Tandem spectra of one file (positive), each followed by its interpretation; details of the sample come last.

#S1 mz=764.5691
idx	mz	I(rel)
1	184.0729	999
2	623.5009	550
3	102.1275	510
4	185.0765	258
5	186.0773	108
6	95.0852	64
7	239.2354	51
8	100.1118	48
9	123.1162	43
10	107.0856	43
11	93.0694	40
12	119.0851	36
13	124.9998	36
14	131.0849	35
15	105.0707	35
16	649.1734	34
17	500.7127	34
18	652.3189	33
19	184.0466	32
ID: Small ions: 102.1275 C6H16N+, 95.0852 C7H11+. It comes off at 82.3 min.

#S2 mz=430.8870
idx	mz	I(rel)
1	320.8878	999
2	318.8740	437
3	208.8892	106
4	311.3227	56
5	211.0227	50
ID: Likely inorganic or metal-containing ion. A better scan would help confirm this. Confidence 0.78. It comes off at 82.3 min.

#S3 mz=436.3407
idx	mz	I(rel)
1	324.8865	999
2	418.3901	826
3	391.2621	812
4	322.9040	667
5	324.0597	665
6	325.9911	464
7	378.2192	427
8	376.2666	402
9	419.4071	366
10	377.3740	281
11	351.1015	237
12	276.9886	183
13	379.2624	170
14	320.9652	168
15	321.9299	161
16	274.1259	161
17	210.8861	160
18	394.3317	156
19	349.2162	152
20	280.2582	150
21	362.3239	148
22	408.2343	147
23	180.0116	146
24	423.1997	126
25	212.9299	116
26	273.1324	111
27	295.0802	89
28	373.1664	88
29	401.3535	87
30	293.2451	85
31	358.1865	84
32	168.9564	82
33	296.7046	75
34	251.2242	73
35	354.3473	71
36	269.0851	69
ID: Ion formula probably C26H46NO4+. Much of the strong signal is not assigned to this ion. It comes off at 82.4 min.

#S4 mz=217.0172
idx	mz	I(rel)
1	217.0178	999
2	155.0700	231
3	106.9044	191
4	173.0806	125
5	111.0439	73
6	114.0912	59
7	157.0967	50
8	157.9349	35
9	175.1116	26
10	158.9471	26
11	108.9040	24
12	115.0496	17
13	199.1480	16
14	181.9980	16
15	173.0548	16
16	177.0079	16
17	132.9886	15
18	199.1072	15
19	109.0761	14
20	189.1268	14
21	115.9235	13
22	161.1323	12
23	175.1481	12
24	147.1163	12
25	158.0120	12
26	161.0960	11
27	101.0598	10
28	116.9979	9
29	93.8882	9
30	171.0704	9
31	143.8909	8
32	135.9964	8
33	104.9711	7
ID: Small ions: 111.0439 C6H7O2+. It comes off at 82.4 min.

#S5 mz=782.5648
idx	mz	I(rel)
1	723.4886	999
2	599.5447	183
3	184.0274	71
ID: Composition C42H82NNaO8P+; not identified further. A better scan would help confirm this. It comes off at 82.4 min.

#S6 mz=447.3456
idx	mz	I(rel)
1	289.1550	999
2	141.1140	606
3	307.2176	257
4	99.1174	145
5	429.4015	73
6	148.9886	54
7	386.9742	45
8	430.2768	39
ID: Ion formula probably C28H47O4+. A better scan would help confirm this. Much of the strong signal is not assigned to this ion. It comes off at 82.4 min.

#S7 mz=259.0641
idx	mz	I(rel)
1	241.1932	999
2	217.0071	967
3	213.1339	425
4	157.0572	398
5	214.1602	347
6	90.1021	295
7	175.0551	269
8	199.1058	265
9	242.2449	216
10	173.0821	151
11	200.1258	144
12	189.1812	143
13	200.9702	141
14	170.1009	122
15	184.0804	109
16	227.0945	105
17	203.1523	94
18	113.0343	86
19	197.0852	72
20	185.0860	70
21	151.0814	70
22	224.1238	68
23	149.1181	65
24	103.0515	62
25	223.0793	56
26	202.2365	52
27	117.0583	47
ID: Unassigned. It comes off at 82.5 min.

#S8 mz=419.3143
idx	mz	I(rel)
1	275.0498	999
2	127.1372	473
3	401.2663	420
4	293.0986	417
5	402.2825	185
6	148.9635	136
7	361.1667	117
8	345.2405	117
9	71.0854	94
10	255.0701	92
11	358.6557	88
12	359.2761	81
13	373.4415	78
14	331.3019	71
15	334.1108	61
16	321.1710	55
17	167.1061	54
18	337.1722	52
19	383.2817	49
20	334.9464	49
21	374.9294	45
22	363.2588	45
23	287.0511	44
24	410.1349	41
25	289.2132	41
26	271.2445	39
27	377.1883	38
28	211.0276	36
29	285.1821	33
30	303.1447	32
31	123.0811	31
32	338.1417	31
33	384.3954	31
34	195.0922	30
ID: Ion formula probably C26H43O4+. Much of the strong signal is not assigned to this ion. It comes off at 82.6 min.

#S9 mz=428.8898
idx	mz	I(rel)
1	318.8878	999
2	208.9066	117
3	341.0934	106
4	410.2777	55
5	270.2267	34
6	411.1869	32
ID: Composition C9H16Cl6O4P+; not identified further. A better scan would help confirm this. It comes off at 82.6 min.

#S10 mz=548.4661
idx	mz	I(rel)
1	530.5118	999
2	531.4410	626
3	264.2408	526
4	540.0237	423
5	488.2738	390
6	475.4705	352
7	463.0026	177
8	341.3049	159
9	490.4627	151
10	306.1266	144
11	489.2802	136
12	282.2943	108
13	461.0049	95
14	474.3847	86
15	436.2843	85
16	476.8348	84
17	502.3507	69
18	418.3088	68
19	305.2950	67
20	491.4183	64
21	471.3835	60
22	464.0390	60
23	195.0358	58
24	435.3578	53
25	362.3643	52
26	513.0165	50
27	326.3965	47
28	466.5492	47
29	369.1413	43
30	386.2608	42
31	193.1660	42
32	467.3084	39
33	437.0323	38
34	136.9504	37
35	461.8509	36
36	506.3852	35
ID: Ion formula probably C34H62NO4+. It comes off at 82.7 min.

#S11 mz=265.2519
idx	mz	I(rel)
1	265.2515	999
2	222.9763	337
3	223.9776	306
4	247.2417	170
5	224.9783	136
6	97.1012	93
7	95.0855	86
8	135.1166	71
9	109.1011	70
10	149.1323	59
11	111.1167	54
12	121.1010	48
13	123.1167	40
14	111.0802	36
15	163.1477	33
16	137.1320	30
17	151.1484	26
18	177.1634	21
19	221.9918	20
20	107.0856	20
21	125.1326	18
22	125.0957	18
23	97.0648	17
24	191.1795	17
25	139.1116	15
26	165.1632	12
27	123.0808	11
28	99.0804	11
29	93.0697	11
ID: Composition C18H33O+; not identified further. It comes off at 82.7 min.

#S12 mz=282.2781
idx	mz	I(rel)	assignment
1	282.2789	999	precursor
2	247.2418	370	C18H31+ loss of H2O + NH3
3	265.2523	341	C18H33O+ loss of NH3
4	97.1011	159	C7H13+
5	135.1167	134	C10H15+
6	114.0912	124	C6H12NO+
7	111.1168	118	C8H15+
8	149.1324	111	C11H17+
9	95.0855	110	C7H11+
10	128.1068	97	C7H14NO+
11	109.1011	87	C8H13+
12	121.1011	86	C9H13+
13	163.1479	82
14	142.1225	79	C8H16NO+
15	100.0756	72	C5H10NO+
16	111.0804	62	C7H11O+
17	156.1382	59	C9H18NO+
18	125.0959	56	C8H13O+
19	123.1167	53	C9H15+
20	177.1636	52
21	139.1115	48	C9H15O+
22	97.0648	46	C6H9O+
23	170.1538	45	C10H20NO+
24	191.1791	44
25	153.1273	41	C10H17O+
26	198.1848	37	C12H24NO+ loss of C6H12
27	125.1323	37	C9H17+
28	184.1693	37	C11H22NO+ loss of C7H14
29	226.2163	36	C14H28NO+ loss of C4H8
30	107.0855	35	C8H11+
31	165.1636	33	C12H21+
32	137.1322	32	C10H17+
33	151.1480	32	C11H19+
34	212.2008	32	C13H26NO+ loss of C5H10
35	167.1429	28	C11H19O+
36	181.1584	26	C12H21O+
ID: Tentatively the lipid FA 18:1 amide (C18H35NO, [M+H]+). Confidence 0.53. It comes off at 82.7 min.

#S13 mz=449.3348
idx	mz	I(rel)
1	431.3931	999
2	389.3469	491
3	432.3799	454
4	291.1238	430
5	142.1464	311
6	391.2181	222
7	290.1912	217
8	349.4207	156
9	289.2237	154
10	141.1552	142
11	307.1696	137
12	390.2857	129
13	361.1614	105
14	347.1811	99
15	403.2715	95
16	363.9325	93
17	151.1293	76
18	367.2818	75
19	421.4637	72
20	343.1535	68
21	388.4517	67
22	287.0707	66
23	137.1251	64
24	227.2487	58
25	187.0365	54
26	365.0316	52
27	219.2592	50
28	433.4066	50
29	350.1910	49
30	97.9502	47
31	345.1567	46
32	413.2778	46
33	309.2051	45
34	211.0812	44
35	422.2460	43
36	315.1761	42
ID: Ion formula probably C26H45N2O4+. A better scan would help confirm this. It comes off at 82.7 min.

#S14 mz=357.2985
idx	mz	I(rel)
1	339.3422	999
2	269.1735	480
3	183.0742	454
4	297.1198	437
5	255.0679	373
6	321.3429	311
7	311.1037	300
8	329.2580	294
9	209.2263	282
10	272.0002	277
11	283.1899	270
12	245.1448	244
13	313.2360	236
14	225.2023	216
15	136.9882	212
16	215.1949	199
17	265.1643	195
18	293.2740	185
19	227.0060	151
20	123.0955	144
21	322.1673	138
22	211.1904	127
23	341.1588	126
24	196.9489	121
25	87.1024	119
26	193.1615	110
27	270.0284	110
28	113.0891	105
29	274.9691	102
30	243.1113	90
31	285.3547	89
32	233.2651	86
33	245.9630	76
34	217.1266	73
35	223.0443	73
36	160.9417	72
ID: Ion formula probably C21H41O4+. Much of the strong signal is not assigned to this ion. It comes off at 82.8 min.

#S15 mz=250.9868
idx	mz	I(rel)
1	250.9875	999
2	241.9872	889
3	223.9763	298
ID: Likely inorganic or metal-containing ion. Confidence 0.80. It comes off at 82.8 min.

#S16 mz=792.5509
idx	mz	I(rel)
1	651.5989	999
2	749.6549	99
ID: Ion formula probably C45H79NO8P+. It comes off at 82.8 min.

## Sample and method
Sample origin: Mus musculus
MS platform: LTQ Orbitrap Velos
Preparation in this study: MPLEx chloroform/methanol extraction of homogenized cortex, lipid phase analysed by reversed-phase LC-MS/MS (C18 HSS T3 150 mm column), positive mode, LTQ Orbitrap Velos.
Treatment: wild-type West Nile virus
Time: 2 days
Material: brain cortex
Method: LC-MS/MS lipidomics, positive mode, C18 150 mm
Strain: C57BL/6J
Extract: MPLEx chloroform/methanol, lipid phase
Study: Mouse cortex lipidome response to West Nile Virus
Keywords: omics, lipidomics, WNV
Accession: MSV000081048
